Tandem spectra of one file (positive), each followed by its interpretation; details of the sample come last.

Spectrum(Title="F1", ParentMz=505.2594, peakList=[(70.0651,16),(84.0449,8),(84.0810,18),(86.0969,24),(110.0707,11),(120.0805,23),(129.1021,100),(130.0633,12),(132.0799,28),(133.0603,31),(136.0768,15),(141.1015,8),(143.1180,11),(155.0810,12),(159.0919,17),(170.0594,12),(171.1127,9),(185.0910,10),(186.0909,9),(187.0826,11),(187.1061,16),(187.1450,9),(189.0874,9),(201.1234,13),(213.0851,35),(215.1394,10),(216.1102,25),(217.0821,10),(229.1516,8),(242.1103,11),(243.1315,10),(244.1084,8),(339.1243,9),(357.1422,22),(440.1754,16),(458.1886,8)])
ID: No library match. No formula scored well. Low-mass fragments fit 155.0810 C7H11N2O2+, 143.1180 C7H15N2O+, 132.0799 C9H10N+, 110.0707 C5H8N3+, 86.0969 C5H12N+, 84.0810 C5H10N+, 70.0651 C4H8N+. Eluted at 209 s.

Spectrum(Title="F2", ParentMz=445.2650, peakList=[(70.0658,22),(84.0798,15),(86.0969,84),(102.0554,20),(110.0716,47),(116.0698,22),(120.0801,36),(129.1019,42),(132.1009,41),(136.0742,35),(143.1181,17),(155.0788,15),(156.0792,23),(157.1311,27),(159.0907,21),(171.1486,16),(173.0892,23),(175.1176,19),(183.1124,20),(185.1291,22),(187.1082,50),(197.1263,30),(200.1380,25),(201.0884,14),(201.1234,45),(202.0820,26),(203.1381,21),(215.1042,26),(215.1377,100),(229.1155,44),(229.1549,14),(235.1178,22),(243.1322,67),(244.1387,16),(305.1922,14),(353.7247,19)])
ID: C20H37N4O7+; most likely C20H36N4O7 as [M+H]+. No structure assigned. Eluted at 209 s.
Peak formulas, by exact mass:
243.1322 = C11H19N2O4+
229.1549 = C11H21N2O3+
215.1377 = C10H19N2O3+
215.1042 = C12H13N3O+•
203.1381 = C9H19N2O3+
202.0820 = C7H12N3O4+
201.1234 = C9H17N2O3+
201.0884 = C11H11N3O+•
200.1380 = C9H18N3O2+
183.1124 = C9H15N2O2+
175.1176 = C6H15N4O2+
171.1486 = C9H19N2O+
159.0907 = C10H11N2+
143.1181 = C7H15N2O+
136.0742 = C6H8N4+•
132.1009 = C6H14NO2+
116.0698 = C5H10NO2+
110.0716 = C5H8N3+
102.0554 = C4H8NO2+
86.0969 = C5H12N+
84.0798 = C5H10N+
70.0658 = C4H8N+

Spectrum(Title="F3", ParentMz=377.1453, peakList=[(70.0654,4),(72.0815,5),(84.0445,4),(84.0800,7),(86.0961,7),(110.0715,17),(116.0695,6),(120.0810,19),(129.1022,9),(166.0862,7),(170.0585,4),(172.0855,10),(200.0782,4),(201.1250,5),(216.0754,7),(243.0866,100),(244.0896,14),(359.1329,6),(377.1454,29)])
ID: [M+H]+ of C17H20N4O6; best candidate, uncertain: Riboflavin, Cc1cc2nc3c(=O)[nH]c(=O)nc-3n(CC(O)C(O)C(O)CO)c2cc1C. This scan alone may not settle the call. Eluted at 198 s.
Peak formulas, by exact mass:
377.1454 = C17H21N4O6+ (precursor)
359.1329 = C17H19N4O5+
216.0754 = C11H10N3O2+
172.0855 = C10H10N3+
170.0585 = C11H8NO+
166.0862 = C9H12NO2+
116.0695 = C5H10NO2+
110.0715 = C5H8N3+
86.0961 = C5H12N+
84.0800 = C5H10N+
84.0445 = C4H6NO+
72.0815 = C4H10N+
70.0654 = C4H8N+
Possible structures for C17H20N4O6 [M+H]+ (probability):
Riboflavin, Cc1cc2nc3c(=O)[nH]c(=O)nc-3n(CC(O)C(O)C(O)CO)c2cc1C (0.62)
not listed (0.38)

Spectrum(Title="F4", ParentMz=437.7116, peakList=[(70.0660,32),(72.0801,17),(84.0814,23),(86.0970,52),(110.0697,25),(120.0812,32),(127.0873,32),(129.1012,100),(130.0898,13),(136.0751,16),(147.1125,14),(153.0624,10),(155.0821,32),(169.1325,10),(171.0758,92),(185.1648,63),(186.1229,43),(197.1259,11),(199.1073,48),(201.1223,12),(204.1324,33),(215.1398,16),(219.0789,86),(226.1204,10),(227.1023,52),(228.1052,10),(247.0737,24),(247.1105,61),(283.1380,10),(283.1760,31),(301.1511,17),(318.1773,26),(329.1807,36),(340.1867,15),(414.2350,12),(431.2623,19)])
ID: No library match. No formula scored well. Low-mass fragments fit 171.0758 C7H11N2O3+, 147.1125 C6H15N2O2+, 136.0751 C8H10NO+, 72.0801 C4H10N+. Eluted at 204 s.

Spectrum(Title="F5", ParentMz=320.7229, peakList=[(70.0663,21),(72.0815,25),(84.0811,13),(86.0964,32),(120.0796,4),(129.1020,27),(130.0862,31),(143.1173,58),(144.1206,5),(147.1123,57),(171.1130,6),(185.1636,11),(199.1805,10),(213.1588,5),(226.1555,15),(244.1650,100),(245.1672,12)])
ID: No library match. No formula scored well. Low-mass fragments fit 86.0964 C5H12N+, 84.0811 C5H10N+. Eluted at 205 s.

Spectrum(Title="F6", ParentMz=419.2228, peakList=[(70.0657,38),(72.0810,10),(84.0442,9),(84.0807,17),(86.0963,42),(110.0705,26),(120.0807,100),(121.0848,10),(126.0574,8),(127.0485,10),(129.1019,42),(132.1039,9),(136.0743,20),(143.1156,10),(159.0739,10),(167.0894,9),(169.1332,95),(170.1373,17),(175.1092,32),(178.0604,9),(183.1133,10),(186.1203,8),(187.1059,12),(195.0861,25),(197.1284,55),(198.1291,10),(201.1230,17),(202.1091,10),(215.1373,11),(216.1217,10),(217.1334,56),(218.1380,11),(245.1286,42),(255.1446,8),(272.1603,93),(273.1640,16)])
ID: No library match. No formula scored well. Low-mass fragments fit 169.1332 C9H17N2O+, 110.0705 C5H8N3+, 86.0963 C5H12N+, 84.0807 C5H10N+, 84.0442 C4H6NO+, 72.0810 C4H10N+. Eluted at 206 s.

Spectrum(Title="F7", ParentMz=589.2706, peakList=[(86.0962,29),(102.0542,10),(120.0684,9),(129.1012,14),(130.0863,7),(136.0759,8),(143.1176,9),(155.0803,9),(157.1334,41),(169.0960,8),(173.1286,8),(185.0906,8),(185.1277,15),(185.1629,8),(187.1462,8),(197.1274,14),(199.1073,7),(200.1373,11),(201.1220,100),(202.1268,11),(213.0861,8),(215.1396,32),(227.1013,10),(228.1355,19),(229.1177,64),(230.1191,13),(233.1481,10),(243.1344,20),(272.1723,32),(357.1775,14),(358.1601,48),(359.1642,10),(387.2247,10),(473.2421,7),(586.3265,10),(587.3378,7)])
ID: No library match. No formula scored well. Low-mass fragments fit 157.1334 C8H17N2O+, 143.1176 C7H15N2O+, 136.0759 C8H10NO+, 130.0863 C6H12NO2+, 102.0542 C4H8NO2+, 86.0962 C5H12N+. Eluted at 207 s.

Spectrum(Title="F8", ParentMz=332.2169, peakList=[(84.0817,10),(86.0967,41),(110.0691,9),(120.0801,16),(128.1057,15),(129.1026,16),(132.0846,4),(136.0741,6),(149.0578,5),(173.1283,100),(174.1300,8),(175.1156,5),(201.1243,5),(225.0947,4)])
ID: C15H30N3O5+; most likely C15H29N3O5 as [M+H]+. No structure assigned. This scan alone may not settle the call. Eluted at 206 s.
Peak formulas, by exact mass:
173.1283 = C8H17N2O2+
128.1057 = C7H14NO+
86.0967 = C5H12N+
Possible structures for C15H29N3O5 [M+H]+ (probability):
Ile-Ser-Ile, CCC(C)C(N)C(=O)NC(CO)C(=O)NC(C(=O)O)C(C)CC (0.10)
Leu-Ser-Leu, CC(C)CC(N)C(=O)NC(CO)C(=O)NC(CC(C)C)C(=O)O (0.05)
Ile-Ser-Leu, CCC(C)C(N)C(=O)NC(CO)C(=O)NC(CC(C)C)C(=O)O (0.04)
Leu-Ser-Ile, CCC(C)C(NC(=O)C(CO)NC(=O)C(N)CC(C)C)C(=O)O (0.04)
not listed (0.77)

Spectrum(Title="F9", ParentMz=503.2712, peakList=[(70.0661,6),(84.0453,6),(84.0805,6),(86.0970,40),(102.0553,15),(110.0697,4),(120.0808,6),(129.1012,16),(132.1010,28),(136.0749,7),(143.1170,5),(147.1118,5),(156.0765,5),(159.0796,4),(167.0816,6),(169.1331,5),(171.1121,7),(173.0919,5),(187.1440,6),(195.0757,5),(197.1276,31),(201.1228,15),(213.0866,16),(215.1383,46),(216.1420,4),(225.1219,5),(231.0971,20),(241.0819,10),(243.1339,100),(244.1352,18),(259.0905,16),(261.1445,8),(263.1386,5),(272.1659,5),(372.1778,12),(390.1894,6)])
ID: Tentatively CC(C)CC(N)C(=O)NC(CCC(=O)O)C(=O)NC(CCC(=O)O)C(=O)NC(CC(C)C)C(=O)O or a related isomer (C22H38N4O9, [M+H]+). Class: Polypeptides. Eluted at 202 s.
Peak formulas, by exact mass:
390.1894 = C21H28NO6+
263.1386 = C14H19N2O3+
261.1445 = C11H21N2O5+
259.0905 = C10H15N2O6+
243.1339 = C11H19N2O4+
241.0819 = C10H13N2O5+
231.0971 = C9H15N2O5+
225.1219 = C11H17N2O3+
215.1383 = C10H19N2O3+
213.0866 = C9H13N2O4+
201.1228 = C9H17N2O3+
197.1276 = C10H17N2O2+
195.0757 = C9H11N2O3+
187.1440 = C9H19N2O2+
173.0919 = C7H13N2O3+
171.1121 = C8H15N2O2+
169.1331 = C9H17N2O+
167.0816 = C8H11N2O2+
159.0796 = C11H11O+
156.0765 = C6H10N3O2+
147.1118 = C6H15N2O2+
143.1170 = C7H15N2O+
136.0749 = C8H10NO+
132.1010 = C6H14NO2+
102.0553 = C4H8NO2+
86.0970 = C5H12N+
84.0805 = C5H10N+
Possible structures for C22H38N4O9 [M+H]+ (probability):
CC(C)CC(N)C(=O)NC(CCC(=O)O)C(=O)NC(CCC(=O)O)C(=O)NC(CC(C)C)C(=O)O (0.34)
not listed (0.66)

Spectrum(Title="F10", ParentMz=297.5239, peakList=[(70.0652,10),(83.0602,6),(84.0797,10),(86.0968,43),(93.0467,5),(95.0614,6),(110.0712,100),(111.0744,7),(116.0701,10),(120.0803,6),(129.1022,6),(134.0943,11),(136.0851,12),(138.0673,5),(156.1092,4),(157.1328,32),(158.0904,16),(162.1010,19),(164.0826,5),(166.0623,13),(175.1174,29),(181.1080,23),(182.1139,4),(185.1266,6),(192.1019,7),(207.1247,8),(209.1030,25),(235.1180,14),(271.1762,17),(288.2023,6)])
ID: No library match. No formula scored well. Low-mass fragments fit 86.0968 C5H12N+, 84.0797 C5H10N+, 83.0602 C4H7N2+, 70.0652 C4H8N+. Eluted at 211 s.

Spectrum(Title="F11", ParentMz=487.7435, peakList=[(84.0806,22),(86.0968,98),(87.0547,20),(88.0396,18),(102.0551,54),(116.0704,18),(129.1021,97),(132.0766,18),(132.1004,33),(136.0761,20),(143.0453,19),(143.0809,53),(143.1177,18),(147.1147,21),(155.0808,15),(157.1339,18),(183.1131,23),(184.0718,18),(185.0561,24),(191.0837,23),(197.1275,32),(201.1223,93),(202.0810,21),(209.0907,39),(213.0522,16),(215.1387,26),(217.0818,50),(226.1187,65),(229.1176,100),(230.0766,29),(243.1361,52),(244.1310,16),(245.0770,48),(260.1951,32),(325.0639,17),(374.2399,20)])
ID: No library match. No formula scored well. Low-mass fragments fit 143.1177 C7H15N2O+, 143.0809 C6H11N2O2+, 116.0704 C5H10NO2+, 102.0551 C4H8NO2+, 88.0396 C3H6NO2+, 87.0547 C3H7N2O+, 86.0968 C5H12N+, 84.0806 C5H10N+. Eluted at 202 s.

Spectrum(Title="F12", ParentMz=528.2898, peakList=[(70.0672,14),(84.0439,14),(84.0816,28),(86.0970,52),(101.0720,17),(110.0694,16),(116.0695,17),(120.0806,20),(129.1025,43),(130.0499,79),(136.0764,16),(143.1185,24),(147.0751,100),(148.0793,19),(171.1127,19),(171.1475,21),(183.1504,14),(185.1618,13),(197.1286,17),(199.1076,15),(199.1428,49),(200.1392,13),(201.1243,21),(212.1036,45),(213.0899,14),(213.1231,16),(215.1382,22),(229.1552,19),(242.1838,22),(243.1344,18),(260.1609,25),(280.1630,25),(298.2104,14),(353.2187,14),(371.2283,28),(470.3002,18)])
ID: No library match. No formula scored well. Low-mass fragments fit 147.0751 C5H11N2O3+, 130.0499 C5H8NO3+, 116.0695 C5H10NO2+, 84.0439 C4H6NO+. Eluted at 210 s.

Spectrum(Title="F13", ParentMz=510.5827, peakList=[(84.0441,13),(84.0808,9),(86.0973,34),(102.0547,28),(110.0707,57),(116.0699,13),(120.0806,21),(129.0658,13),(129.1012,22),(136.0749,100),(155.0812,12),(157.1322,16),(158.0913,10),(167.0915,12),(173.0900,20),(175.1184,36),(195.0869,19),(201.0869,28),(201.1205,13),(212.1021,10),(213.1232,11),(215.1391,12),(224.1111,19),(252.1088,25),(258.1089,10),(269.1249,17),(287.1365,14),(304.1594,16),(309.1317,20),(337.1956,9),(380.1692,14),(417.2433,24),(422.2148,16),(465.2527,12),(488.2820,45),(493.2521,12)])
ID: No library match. No formula scored well. Low-mass fragments fit 158.0913 C6H12N3O2+, 155.0812 C7H11N2O2+, 116.0699 C5H10NO2+, 110.0707 C5H8N3+, 102.0547 C4H8NO2+, 84.0808 C5H10N+, 84.0441 C4H6NO+. Eluted at 204 s.

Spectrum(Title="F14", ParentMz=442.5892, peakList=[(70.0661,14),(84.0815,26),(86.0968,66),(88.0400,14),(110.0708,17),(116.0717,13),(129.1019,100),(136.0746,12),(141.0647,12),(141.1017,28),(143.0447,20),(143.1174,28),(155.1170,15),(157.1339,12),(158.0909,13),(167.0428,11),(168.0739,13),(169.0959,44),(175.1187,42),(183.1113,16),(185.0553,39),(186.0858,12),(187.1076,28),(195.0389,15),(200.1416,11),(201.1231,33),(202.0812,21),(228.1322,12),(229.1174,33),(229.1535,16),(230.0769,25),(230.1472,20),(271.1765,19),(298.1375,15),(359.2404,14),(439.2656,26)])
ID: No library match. No formula scored well. Low-mass fragments fit 143.1174 C7H15N2O+, 143.0447 C5H7N2O3+, 141.1017 C7H13N2O+, 141.0647 C6H9N2O2+, 110.0708 C5H8N3+, 86.0968 C5H12N+. Eluted at 207 s.

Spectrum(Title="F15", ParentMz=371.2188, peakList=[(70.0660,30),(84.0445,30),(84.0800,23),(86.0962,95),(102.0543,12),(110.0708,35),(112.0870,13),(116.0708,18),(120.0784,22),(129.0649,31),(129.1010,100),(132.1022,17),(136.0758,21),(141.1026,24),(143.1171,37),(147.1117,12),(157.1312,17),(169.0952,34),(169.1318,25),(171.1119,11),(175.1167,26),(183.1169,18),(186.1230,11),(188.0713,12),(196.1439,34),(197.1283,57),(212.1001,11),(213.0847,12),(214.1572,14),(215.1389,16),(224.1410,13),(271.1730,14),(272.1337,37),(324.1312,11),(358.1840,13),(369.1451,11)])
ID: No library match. Formula candidates: C19H27N6O2+ (score 0.16, explains 77%). Low-mass fragments fit 147.1117 C6H15N2O2+, 136.0758 C8H10NO+, 132.1022 C6H14NO2+, 129.0649 C5H9N2O2+, 116.0708 C5H10NO2+, 110.0708 C5H8N3+, 102.0543 C4H8NO2+, 86.0962 C5H12N+, 84.0800 C5H10N+, 84.0445 C4H6NO+. Eluted at 200 s.

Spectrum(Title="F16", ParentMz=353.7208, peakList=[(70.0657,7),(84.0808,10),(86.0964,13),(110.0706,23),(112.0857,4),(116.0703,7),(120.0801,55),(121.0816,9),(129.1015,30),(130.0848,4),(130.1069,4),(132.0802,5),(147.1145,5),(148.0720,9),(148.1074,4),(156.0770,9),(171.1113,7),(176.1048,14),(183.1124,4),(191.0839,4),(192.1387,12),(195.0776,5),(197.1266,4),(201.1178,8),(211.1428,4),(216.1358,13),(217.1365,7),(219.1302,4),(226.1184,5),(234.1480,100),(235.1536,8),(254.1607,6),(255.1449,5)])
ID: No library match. No formula scored well. Low-mass fragments fit 116.0703 C5H10NO2+, 110.0706 C5H8N3+, 86.0964 C5H12N+, 84.0808 C5H10N+. Eluted at 211 s.

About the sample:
Source given for the study: food metagenome
MS platform: maXis
Extract: ethanol-water
Method: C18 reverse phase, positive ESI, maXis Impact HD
Material: food
Study: GFOP - Food - Plate1-26;28
MassIVE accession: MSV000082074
